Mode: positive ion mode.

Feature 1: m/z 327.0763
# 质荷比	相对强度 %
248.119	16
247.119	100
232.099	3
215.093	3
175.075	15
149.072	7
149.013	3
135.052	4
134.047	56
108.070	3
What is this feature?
Formula candidates: C12H15N4O5S+ 0.57. Top candidate: [M+H]+ of C12H14N4O5S. Under C12H15N4O5S+: fragment formulas: 247.119 C12H15N4O2+, 149.072 C8H9N2O+. Precursor loses SO3 to 247.119. Retention time: 166 s.

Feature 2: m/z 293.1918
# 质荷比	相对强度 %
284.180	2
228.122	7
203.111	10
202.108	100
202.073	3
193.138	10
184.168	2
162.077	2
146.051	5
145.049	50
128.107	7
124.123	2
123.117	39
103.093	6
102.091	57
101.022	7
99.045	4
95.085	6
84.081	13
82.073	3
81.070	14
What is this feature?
Small ions: 123.117 C9H15+, 84.081 C5H10N+, 81.070 C6H9+. Retention time: 194 s.

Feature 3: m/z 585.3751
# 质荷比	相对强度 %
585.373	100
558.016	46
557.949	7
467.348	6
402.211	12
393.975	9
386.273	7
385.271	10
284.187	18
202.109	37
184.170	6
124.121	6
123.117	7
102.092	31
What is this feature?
Fragment formulas: 402.211 C19H32NO8+, 385.271 C20H37N2O5+, 284.187 C15H26NO4+, 102.092 C5H12NO+. Best ion formula, uncertain: C30H53N2O9+. Retention time: 194 s.

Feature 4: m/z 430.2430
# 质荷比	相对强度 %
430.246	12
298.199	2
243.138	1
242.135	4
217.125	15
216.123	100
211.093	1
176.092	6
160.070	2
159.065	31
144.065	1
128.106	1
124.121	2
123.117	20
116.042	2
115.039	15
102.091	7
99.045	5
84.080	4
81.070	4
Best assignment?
Peaks explained: 216.123 C10H18NO4+, 159.065 C7H11O4+, 123.117 C9H15+, 115.039 C5H7O3+. Likely COC(=O)CCC(=O)OCCN1C(C)(C)CC(OC(=O)CCC(=O)OC)CC1(C)C (C21H35NO8, [M+H]+). Likely class: Carboxylic acids and derivatives. Retention time: 231 s.
Possible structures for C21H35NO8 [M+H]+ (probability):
  COC(=O)CCC(=O)OCCN1C(C)(C)CC(OC(=O)CCC(=O)OC)CC1(C)C 0.78
  something else 0.22

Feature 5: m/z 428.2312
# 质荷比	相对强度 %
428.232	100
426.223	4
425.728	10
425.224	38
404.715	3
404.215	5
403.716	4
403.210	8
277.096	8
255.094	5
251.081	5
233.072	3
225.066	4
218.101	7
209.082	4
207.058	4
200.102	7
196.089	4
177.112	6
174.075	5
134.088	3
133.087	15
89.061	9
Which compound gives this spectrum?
Small ions: 133.087 C6H13O3+, 89.061 C4H9O2+. Often a marker: 133.087 (polyethylene glycol unit), 89.061 (polyethylene glycol unit); isomers are possible. Retention time: 243 s.

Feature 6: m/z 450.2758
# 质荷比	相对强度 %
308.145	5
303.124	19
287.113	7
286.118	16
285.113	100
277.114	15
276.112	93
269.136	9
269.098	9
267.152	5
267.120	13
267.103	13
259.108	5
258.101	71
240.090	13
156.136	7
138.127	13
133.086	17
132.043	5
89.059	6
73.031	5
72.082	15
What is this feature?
Small ions: 138.127 C9H16N+, 89.059 C4H9O2+, 72.082 C4H10N+. Retention time: 248 s.

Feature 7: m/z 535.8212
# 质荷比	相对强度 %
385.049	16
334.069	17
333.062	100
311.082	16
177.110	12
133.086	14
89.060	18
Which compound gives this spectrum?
Small ions: 133.086 C6H13O3+, 89.060 C4H9O2+. Often a marker: 89.060 (polyethylene glycol unit); isomers are possible. Retention time: 255 s.

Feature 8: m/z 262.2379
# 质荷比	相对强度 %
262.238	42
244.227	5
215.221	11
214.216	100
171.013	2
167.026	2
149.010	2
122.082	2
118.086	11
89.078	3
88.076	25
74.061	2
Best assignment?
Assigned ions: 214.216 C13H28NO+, 88.076 C4H10NO+. Ion C14H32NO3+, likely [M+H]+ of C14H31NO3; structure open. Retention time: 294 s.
Possible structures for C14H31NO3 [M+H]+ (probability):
  N,N-bis(2-hydroxyethyl)decan-1-amine oxide, CCCCCCCCCC[N+]([O-])(CCO)CCO 0.35
  something else 0.65

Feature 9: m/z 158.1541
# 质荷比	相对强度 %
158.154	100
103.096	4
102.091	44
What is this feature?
Best ion formula, uncertain: C9H20NO+. Retention time: 307 s.

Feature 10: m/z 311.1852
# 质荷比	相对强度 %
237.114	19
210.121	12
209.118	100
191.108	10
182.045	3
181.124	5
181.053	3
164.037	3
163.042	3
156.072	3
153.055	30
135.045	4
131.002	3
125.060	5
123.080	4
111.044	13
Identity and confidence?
Ion C17H27O5+, likely [M+H]+ of C17H26O5; structure open. Retention time: 345 s.

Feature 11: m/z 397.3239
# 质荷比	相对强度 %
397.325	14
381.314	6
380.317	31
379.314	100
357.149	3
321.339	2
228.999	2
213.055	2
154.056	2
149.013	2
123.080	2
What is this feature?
Formula candidates: C24H46O2P+ 0.11. Precursor loses H2O to 379.314. Retention time: 380 s.

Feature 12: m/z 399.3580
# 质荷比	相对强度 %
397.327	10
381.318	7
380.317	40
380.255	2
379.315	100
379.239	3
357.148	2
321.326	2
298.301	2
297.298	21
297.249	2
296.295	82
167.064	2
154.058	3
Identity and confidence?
Ion formula C23H47N2O3+; adduct and structure open. Some main peaks are unassigned, so the spectrum may be mixed. Retention time: 402 s.

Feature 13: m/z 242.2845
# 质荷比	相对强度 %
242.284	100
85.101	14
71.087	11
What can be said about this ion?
Ion formula C16H36N+; adduct and structure open. Likely class: Organonitrogen compounds. Retention time: 411 s.

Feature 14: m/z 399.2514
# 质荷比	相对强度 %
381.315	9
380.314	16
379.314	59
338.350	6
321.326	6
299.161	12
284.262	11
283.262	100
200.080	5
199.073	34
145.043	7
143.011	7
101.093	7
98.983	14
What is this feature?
Fragment formulas: 299.161 C12H28O6P+, 199.073 C6H16O5P+, 143.011 C2H8O5P+. Ion formula C18H40O7P+; adduct and structure open. Some main peaks are unassigned, so the spectrum may be mixed. Retention time: 423 s.

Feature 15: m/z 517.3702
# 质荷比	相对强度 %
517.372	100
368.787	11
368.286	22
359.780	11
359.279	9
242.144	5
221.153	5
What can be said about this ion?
Best ion formula, uncertain: C26H54NaO8+. This ion alone may not settle the call. Retention time: 457 s.

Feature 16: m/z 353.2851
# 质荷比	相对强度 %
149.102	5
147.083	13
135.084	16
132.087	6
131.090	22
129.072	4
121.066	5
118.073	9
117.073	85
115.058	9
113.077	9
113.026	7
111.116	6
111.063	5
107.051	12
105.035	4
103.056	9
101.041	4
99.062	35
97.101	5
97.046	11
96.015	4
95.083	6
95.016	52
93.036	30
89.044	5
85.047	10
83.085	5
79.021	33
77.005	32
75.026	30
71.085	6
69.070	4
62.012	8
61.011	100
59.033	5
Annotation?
Small ions: 111.116 C8H15+, 71.085 C5H11+. Retention time: 501 s.

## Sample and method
MS platform: maXis
Method: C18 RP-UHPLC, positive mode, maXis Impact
Run type: blank
Data set: FOOD Project - Plate 1
